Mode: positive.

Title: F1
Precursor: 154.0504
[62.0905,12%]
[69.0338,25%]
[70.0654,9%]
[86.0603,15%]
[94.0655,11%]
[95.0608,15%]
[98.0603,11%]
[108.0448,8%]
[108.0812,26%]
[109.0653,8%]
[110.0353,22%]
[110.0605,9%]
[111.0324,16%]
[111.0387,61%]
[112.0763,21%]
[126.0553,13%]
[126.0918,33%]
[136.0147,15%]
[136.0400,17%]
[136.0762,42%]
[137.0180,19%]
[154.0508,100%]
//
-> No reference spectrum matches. No confident formula. Losses from the precursor: H2O to 136.0400, CO to 126.0553, CO2 to 110.0605, CH2O2 to 108.0448. Low-mass fragments fit 126.0553 C6H8NO2+, 110.0605 C6H8NO+, 110.0353 C4H4N3O+, 108.0448 C6H6NO+, 98.0603 C5H8NO+, 94.0655 C6H8N+, 69.0338 C4H5O+. CE 40.

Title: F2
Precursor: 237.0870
[72.0811,35%]
[81.0338,24%] "C5H5O+"
[84.0811,18%] "C5H10N+"
[86.0967,13%]
[114.0918,9%]
[126.0918,11%]
[129.1027,15%]
[132.0813,11%] "C9H10N+"
[136.0762,19%] "C8H10NO+"
[138.0531,23%]
[140.0323,10%]
[140.0687,18%]
[146.0608,11%] "C9H8NO+"
[164.0714,23%] "C9H10NO2+"
[174.0557,14%] "C10H8NO2+"
[178.0872,12%] "C10H12NO2+"
[191.0823,8%] "C10H11N2O2+"
[191.1186,16%]
[192.0663,25%] "C10H10NO3+"
[192.1024,9%]
[219.1136,11%]
[237.0859,100%] "C11H13N2O4+ (precursor)"
//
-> Ion formula probably C11H13N2O4+. This scan alone may not settle the call. CE 30.

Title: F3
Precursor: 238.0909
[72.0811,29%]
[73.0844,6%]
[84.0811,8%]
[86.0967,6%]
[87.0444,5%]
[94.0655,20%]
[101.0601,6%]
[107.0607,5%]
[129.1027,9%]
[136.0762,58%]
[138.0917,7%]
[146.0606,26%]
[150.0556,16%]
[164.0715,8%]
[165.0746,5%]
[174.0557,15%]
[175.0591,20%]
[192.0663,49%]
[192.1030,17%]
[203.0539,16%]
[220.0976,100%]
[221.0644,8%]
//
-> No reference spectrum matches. No confident formula. Losses from the precursor: H2O + NH3 to 203.0539. Low-mass fragments fit 150.0556 C8H8NO2+, 146.0606 C9H8NO+, 138.0917 C8H12NO+, 136.0762 C8H10NO+, 101.0601 C5H9O2+, 94.0655 C6H8N+, 86.0967 C5H12N+, 84.0811 C5H10N+, 72.0811 C4H10N+. CE 30.

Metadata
Instrument: Thermo Orbitrap Exploris 480
Preparation in this study: Lyophilized feces extracted with ice-cold 50% methanol, bead homogenized, filtered, C18 SPE in 96-well plate, reconstituted in 2% acetonitrile; reversed-phase CORTECS T3 UPLC, Exploris 480 positive PRM.
Material: feces
Clinical group: healthy control
Extract: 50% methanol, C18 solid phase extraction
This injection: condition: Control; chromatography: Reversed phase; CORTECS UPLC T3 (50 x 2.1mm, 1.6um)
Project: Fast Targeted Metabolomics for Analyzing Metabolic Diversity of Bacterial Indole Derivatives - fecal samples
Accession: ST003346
